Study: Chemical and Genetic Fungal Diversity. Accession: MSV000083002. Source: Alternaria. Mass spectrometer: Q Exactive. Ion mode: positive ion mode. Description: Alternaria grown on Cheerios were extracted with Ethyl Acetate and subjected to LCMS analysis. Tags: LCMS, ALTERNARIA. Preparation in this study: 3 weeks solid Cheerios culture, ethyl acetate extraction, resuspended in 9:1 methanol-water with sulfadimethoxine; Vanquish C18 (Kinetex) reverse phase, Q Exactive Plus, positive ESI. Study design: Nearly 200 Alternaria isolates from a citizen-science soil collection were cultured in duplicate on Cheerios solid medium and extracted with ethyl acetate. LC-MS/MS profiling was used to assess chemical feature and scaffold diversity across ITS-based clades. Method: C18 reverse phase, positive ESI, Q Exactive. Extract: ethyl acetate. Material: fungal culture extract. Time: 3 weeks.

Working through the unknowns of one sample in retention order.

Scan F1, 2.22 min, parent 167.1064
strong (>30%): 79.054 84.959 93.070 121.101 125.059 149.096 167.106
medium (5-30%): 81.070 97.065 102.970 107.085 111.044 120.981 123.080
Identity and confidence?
Ion C10H15O2+, likely [M+H]+ of C10H14O2; structure open. Estimated probability 0.76.
Possible structures for C10H14O2 [M+H]+ (probability): Perillic acid, C=C(C)C1CC=C(C(=O)O)CC1, p=20%; myrtenic acid, CC1(C)C2CC=C(C(=O)O)C1C2, p=6%; none of these, p=74%
Peak assignments: 79.054 C6H7+; 81.070 C6H9+; 93.070 C7H9+; 97.065 C6H9O+; 107.085 C8H11+; 111.044 C6H7O2+; 123.080 C8H11O+; 125.059 C7H9O2+; 149.096 C10H13O+; 167.106 precursor

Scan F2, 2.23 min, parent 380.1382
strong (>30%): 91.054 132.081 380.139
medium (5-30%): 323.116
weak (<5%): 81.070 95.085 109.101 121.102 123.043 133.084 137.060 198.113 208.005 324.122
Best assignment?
[M+H]+ of C24H17N3O2; best candidate, uncertain: Benzomalvin B, CN1C(=O)c2ccccc2-n2c(nc3ccccc3c2=O)C1=Cc1ccccc1. Class: Pyrimidodiazepines. Estimated probability 0.70.
Possible structures for C24H17N3O2 [M+H]+ (probability): Benzomalvin B, CN1C(=O)c2ccccc2-n2c(nc3ccccc3c2=O)C1=Cc1ccccc1, p=70%; none of these, p=30%
Peak assignments: 81.070 C6H9+; 91.054 C7H7+; 123.043 C7H7O2+; 132.081 C9H10N+; 380.139 precursor

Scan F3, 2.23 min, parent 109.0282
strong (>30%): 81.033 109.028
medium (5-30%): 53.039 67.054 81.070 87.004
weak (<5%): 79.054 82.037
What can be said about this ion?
Tentatively 5-Hydroxymethyl-2-furancarboxaldehyde, O=Cc1ccc(CO)o1 or a related isomer (C6H6O3, [M+H-H2O]+). Estimated probability 0.55.
Possible structures (probability): 5-Hydroxymethyl-2-furancarboxaldehyde, O=Cc1ccc(CO)o1 as [M+H-H2O]+, p=27%; 1,4-benzoquinone, O=C1C=CC(=O)C=C1 as [M+H]+, p=4%; none of these, p=69%
Peak assignments: 53.039 C4H5+; 81.033 C5H5O+; 109.028 precursor

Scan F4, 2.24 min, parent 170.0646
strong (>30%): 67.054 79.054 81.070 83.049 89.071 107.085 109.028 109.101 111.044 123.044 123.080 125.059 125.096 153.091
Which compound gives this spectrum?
Fragments with one fitting formula: 123.080 C8H11O+, 107.085 C8H11+, 83.049 C5H7O+, 81.070 C6H9+, 79.054 C6H7+, 67.054 C5H7+. No formula scored well. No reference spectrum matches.

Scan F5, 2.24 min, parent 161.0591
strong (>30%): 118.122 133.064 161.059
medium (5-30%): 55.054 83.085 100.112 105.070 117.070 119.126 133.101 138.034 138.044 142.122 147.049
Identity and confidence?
Composition C10H9O2+; not identified further.

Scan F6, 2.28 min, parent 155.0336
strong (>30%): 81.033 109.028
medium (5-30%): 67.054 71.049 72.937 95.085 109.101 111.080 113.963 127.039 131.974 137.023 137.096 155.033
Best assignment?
Ion C7H7O4+, likely [M+H]+ of C7H6O4; structure open. Estimated probability 0.82.
Peak assignments: 67.054 C5H7+; 71.049 C4H7O+; 81.033 C5H5O+; 109.028 C6H5O2+; 127.039 C6H7O3+; 137.023 C7H5O3+; 155.033 precursor

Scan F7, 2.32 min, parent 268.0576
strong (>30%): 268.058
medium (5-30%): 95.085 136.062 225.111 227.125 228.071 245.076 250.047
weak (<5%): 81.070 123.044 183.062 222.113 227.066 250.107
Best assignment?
Losses from the precursor: H2O to 250.047. Fragments with one fitting formula: 136.062 C5H6N5+, 123.044 C7H7O2+, 81.070 C6H9+. Often a marker: 136.062 (protonated adenine); isomers are possible. No formula scored well. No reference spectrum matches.

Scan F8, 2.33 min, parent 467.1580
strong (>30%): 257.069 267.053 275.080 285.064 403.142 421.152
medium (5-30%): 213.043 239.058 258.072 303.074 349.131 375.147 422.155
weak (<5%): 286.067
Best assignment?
Losses from the precursor: CH2O2 to 421.152, CH2O2 + H2O to 403.142. Ranked ion formulas (unconfirmed): C20H27N4O7S+, score 0.46. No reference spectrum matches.

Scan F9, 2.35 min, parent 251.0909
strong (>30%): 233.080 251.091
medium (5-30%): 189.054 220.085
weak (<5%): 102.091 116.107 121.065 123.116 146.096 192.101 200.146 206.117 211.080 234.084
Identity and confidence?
[M+H]+ of C13H14O5; best candidate, uncertain: Citrinin, CC1=C2C(=COC(C)C2C)C(=O)C(C(=O)O)=C1O. Estimated probability 0.68.
Possible structures for C13H14O5 [M+H]+ (probability): Citrinin, CC1=C2C(=COC(C)C2C)C(=O)C(C(=O)O)=C1O, p=68%; none of these, p=32%
Peak assignments: 121.065 C8H9O+; 189.054 C11H9O3+; 233.080 C13H13O4+; 251.091 precursor

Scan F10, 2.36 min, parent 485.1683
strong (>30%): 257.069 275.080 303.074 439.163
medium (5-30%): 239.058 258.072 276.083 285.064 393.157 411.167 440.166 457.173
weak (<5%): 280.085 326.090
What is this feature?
Losses from the precursor: CH2O2 to 439.163. Ranked ion formulas (unconfirmed): C20H29N4O8S+, score 0.18. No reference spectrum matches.

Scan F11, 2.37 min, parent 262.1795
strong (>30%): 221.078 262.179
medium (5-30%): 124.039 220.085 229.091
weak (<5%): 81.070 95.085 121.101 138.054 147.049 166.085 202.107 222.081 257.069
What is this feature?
Tentative composition C16H24NO2+. A better scan would help confirm this.

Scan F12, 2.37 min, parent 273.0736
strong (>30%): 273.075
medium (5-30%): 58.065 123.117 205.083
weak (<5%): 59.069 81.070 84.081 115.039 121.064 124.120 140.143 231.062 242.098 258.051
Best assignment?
Losses from the precursor: C2H2O to 231.062. Fragments with one fitting formula: 115.039 C5H7O3+, 84.081 C5H10N+, 81.070 C6H9+, 58.065 C3H8N+. No formula scored well. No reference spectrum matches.

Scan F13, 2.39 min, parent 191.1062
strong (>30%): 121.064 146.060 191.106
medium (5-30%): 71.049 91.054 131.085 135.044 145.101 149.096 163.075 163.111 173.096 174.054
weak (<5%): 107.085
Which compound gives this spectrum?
Composition C12H15O2+; not identified further.

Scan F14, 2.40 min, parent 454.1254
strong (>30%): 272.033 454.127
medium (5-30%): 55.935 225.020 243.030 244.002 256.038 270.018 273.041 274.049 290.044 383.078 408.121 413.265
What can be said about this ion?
Reads as iron adduct ion (FeC18H28N3O7+). Estimated probability 0.75.

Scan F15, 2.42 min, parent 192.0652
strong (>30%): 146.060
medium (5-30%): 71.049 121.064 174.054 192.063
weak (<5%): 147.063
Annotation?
Likely (2-oxo-2,3-dihydro-1H-indol-3-yl)acetic acid, O=C(O)CC1C(O)=Nc2ccccc21 (C10H9NO3, [M+H]+). Class: Indoles and derivatives. Estimated probability 0.74.
Possible structures for C10H9NO3 [M+H]+ (probability): (2-oxo-2,3-dihydro-1H-indol-3-yl)acetic acid, O=C(O)CC1C(O)=Nc2ccccc21, p=74%; 4-hydroxy-1,2-dihydroquinoline-2-carboxylic acid, O=C(O)C1C=C(O)c2ccccc2N1, p=3%; none of these, p=23%
Peak assignments: 71.049 C4H7O+; 121.064 C8H9O+; 146.060 C9H8NO+; 174.054 C10H8NO2+; 192.063 precursor

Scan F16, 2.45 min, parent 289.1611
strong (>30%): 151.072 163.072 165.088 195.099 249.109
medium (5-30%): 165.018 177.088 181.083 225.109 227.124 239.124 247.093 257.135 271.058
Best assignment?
Ion C10H21N6O4+, likely [M+H]+ of C10H20N6O4; structure open.

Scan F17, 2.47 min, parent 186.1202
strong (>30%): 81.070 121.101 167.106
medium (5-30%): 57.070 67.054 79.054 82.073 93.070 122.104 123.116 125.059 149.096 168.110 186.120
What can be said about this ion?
Ion C10H17O3+, likely [M+H]+ of C10H16O3; structure open. What was isolated is the M+1 isotope of that ion. Estimated probability 0.88.

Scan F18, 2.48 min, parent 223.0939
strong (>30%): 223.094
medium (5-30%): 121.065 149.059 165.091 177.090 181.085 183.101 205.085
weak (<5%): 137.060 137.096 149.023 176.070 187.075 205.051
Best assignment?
Composition C10H16NaO4+; not identified further. Another ion of the same compound would help confirm this. Estimated probability 0.98.
Peak assignments: 121.065 C8H9O+; 137.060 C8H9O2+; 137.096 C9H13O+; 149.059 C9H9O2+; 165.091 C10H13O2+; 181.085 C10H13O3+; 183.101 C10H15O3+; 223.094 precursor

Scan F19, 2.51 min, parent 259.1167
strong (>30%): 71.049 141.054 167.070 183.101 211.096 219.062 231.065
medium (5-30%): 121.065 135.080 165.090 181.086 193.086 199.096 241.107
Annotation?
Ion C12H19O6+, likely [M+H]+ of C12H18O6; structure open. Estimated probability 0.84.
Peak assignments: 71.049 C4H7O+; 121.065 C8H9O+; 135.080 C9H11O+; 141.054 C7H9O3+; 165.090 C10H13O2+; 167.070 C9H11O3+; 181.086 C10H13O3+; 183.101 C10H15O3+; 193.086 C11H13O3+; 199.096 C10H15O4+; 211.096 C11H15O4+; 241.107 C12H17O5+

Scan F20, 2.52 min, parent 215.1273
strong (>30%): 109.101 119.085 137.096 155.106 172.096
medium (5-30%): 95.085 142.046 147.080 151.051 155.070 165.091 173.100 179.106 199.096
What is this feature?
Ion C11H19O4+, likely [M+H]+ of C11H18O4; structure open. Estimated probability 0.81.
Peak assignments: 95.085 C7H11+; 109.101 C8H13+; 119.085 C9H11+; 137.096 C9H13O+; 147.080 C10H11O+; 155.070 C8H11O3+; 155.106 C9H15O2+; 165.091 C10H13O2+; 179.106 C11H15O2+; 199.096 C10H15O4+

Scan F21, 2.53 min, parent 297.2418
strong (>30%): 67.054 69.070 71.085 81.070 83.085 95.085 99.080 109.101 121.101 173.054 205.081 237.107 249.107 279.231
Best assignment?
Composition C18H33O3+; not identified further. Estimated probability 1.00.
Peak assignments: 67.054 C5H7+; 69.070 C5H9+; 71.085 C5H11+; 81.070 C6H9+; 83.085 C6H11+; 95.085 C7H11+; 99.080 C6H11O+; 109.101 C8H13+; 279.231 C18H31O2+

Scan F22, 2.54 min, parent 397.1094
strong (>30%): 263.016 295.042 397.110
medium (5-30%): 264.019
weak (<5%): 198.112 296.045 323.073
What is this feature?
Tentative composition C16H22NaO10+. Estimated probability 0.51.
Peak assignments: 263.016 C10H8NaO7+; 295.042 C11H12NaO8+; 323.073 C13H16NaO8+; 397.110 precursor

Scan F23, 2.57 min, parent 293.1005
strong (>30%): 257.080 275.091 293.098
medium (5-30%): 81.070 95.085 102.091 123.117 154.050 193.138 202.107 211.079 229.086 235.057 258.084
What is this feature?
Losses from the precursor: H2O to 275.091, 2 H2O to 257.080, CH2O2 + H2O to 229.086. Ranked ion formulas (unconfirmed): C15H17O6+, score 0.80. The first would be C15H16O6 as [M+H]+. Assuming C15H17O6+: assigned ions: 275.091 C15H15O5+, 257.080 C15H13O4+, 229.086 C14H13O3+, 95.085 C7H11+, 81.070 C6H9+. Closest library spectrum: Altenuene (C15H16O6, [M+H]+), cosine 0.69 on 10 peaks; too weak to name it.

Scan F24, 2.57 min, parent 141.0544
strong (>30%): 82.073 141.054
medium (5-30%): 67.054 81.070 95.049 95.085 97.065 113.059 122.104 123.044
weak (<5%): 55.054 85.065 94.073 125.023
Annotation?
Ion C7H9O3+, likely [M+H]+ of C7H8O3; structure open. Estimated probability 0.76.
Peak assignments: 55.054 C4H7+; 67.054 C5H7+; 85.065 C5H9O+; 95.049 C6H7O+; 97.065 C6H9O+; 113.059 C6H9O2+; 123.044 C7H7O2+; 125.023 C6H5O3+; 141.054 precursor

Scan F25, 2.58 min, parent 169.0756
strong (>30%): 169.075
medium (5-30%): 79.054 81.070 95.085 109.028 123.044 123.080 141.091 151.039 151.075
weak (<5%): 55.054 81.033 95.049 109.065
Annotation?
No formula scored well. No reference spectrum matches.

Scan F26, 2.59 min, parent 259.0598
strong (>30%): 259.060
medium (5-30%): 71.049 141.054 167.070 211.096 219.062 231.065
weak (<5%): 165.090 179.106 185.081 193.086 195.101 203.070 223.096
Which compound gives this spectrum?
Composition C14H11O5+; not identified further. A better scan would help confirm this.

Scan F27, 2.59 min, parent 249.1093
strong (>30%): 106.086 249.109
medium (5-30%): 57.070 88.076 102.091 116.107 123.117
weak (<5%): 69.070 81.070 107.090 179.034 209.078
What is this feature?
Composition C12H18NaO4+; not identified further. Another ion of the same compound would help confirm this.

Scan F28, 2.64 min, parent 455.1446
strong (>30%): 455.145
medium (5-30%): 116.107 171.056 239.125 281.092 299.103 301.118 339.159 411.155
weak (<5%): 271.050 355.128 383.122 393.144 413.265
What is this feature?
Ion C18H28N2NaO8S+, likely [M+Na]+ of C18H28N2O8S; structure open. Estimated probability 0.79.
Peak assignments: 116.107 C6H14NO+; 239.125 C11H20NaO4+; 355.128 C14H24N2NaO5S+; 393.144 C17H26N2NaO5S+; 411.155 C17H28N2NaO6S+; 455.145 precursor

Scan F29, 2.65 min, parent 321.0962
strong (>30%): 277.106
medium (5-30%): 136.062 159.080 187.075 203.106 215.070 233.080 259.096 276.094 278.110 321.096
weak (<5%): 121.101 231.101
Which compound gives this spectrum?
Composition C16H17O7+; not identified further. A better scan would help confirm this. Estimated probability 0.90.
Possible structures for C16H16O7 [M+H]+ (probability): Dactylariol, COc1cc(O)c2c(c1)C(=O)C1=C(CC(O)C(C)(O)C1O)C2=O, p=11%; none of these, p=89%
Peak assignments: 159.080 C11H11O+; 187.075 C12H11O2+; 203.106 C13H15O2+; 215.070 C13H11O3+; 231.101 C14H15O3+; 233.080 C13H13O4+; 259.096 C15H15O4+; 277.106 C15H17O5+; 321.096 precursor
